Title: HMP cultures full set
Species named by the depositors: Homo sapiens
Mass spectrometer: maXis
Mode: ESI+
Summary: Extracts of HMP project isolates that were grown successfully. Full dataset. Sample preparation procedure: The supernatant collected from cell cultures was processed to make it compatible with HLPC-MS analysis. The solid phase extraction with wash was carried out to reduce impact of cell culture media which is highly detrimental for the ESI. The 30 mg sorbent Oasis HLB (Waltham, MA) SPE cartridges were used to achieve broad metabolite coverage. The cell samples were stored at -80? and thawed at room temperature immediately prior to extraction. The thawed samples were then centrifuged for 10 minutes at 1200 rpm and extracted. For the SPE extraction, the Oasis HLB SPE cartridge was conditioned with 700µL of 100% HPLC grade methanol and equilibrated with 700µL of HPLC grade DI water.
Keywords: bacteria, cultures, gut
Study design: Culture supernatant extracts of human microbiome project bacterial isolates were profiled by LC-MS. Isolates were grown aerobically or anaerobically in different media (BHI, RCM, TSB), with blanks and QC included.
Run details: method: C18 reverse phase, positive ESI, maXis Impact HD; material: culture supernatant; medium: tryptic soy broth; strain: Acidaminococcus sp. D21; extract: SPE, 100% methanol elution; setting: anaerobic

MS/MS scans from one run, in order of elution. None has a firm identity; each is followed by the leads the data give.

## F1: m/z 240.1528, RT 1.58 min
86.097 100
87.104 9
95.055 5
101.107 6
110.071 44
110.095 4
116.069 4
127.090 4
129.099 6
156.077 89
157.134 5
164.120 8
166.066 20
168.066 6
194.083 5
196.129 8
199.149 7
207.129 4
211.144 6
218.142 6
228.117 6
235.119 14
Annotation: Small ions: 101.107 C5H13N2+, 86.097 C5H12N+. Often a marker: 86.097 (leucine or isoleucine immonium); isomers are possible.

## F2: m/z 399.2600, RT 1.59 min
84.082 5 C5H10N+
86.097 19 C5H12N+
101.074 5
107.050 4
110.078 7
129.100 5
130.063 6
185.165 15 C10H21N2O+
187.109 100 C8H15N2O3+
188.110 14
213.162 14 C11H21N2O2+
219.113 5 C12H15N2O2+
227.103 5 C10H15N2O4+
229.153 8
244.096 4
244.130 5 C10H18N3O4+
281.145 4
304.178 4
356.694 6
357.191 5
358.180 4
371.695 5
Annotation: C19H35N4O5+; most likely C19H34N4O5 as [M+H]+. No structure assigned. Confidence 0.83.

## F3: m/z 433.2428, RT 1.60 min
86.097 10 C5H12N+
115.085 3
129.103 4 C6H13N2O+
130.058 3
138.053 6 C5H9NNaO2+
139.051 3
176.062 3 C14H8+•
187.111 3 C13H15O+
198.131 3
222.159 3
228.138 3
235.104 3 C7H15N4O5+
237.123 9
239.136 3
240.143 3
304.092 3 C12H15N3NaO5+
326.211 3 C19H29NNaO2+
336.194 13
337.193 4
337.728 3
405.240 3
433.242 100 C20H34N4NaO5+ precursor
Annotation: Best ion formula, uncertain: C20H34N4NaO5+. Another ion of the same compound would help confirm this. Confidence 0.63.

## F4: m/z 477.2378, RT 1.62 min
84.961 6
86.095 5
110.072 8 C5H8N3+
120.081 9 C8H10N+
129.102 5 C6H13N2O+
136.074 6
150.057 6
151.065 15
157.100 11
187.112 5 C13H15O+
214.056 24
215.059 5
229.155 100 C11H21N2O3+
230.113 25 C9H16N3O4+
230.158 17
231.112 6 C13H15N2O2+
249.089 40
253.130 7
283.107 19 C8H19N4O5S+
299.092 9 C9H19N2O7S+
317.100 13
477.240 11 C20H37N4O7S+ precursor
Annotation: C20H37N4O7S+; most likely C20H36N4O7S as [M+H]+. No structure assigned. Confidence 0.72.

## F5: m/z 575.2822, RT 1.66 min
84.079 6
86.096 7 C5H12N+
98.060 7 C5H8NO+
120.083 23
126.058 9
198.124 5 C9H16N3O2+
199.068 5
216.097 10 C8H14N3O4+
216.126 5
217.076 8 C15H9N2+
217.135 24 C13H17N2O+
218.134 7
226.118 12 C10H16N3O3+
234.108 7 C8H16N3O5+
244.130 16 C10H18N3O4+
245.129 48 C14H17N2O2+
249.099 7
331.158 42 C8H23N6O8+
428.210 43
429.220 11
470.231 6 C25H32N3O6+
575.281 100 C27H39N6O8+ precursor
Annotation: Likely NC(=O)CCC(NC(=O)C1CCCN1C(=O)C1CCCN1C(=O)C(N)Cc1ccccc1)C(=O)NC(CO)C(=O)O or a close isomer (C27H38N6O8, [M+H]+). Confidence 0.73.
Candidates for C27H38N6O8 [M+H]+, with the chance of each: NC(=O)CCC(NC(=O)C1CCCN1C(=O)C1CCCN1C(=O)C(N)Cc1ccccc1)C(=O)NC(CO)C(=O)O (0.73); something else (0.27)

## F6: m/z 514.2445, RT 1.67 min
129.098 4
140.083 5 C6H10N3O+
156.076 5 C6H10N3O2+
159.095 3 C7H15N2S+
166.088 3
167.083 17 C8H11N2O2+
175.117 4
236.028 2
244.130 3
255.147 13 C11H19N4O3+
256.140 4 C10H18N5O3+
286.160 3
317.114 2 C16H17N2O5+
317.679 4
318.190 3
329.120 2
414.233 3 C18H32N5O6+
415.694 3
441.161 3
495.729 3
511.251 4
514.243 100 C21H36N7O6S+ precursor
Annotation: C21H36N7O6S+; most likely C21H35N7O6S as [M+H]+. No structure assigned. A better scan would help confirm this. Confidence 0.77.

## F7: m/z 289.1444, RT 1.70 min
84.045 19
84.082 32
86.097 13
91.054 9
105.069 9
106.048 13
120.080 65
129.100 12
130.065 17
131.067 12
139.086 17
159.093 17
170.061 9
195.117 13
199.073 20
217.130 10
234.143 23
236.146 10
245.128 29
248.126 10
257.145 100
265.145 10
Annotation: Small ions: 130.065 C9H8N+, 91.054 C7H7+, 86.097 C5H12N+, 84.082 C5H10N+, 84.045 C4H6NO+. Often a marker: 130.065 (indole methylene), 84.082 (lysine or pipecolate immonium), 84.045 (glutamate or glutamine fragment); isomers are possible.

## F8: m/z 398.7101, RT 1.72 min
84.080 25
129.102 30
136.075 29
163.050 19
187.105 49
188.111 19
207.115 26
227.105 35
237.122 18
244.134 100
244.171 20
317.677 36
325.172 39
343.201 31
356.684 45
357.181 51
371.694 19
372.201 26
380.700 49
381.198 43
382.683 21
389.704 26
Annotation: Losses from the precursor: H2O to 380.700. Small ions: 84.080 C5H10N+. Often a marker: 84.080 (lysine or pipecolate immonium); isomers are possible.
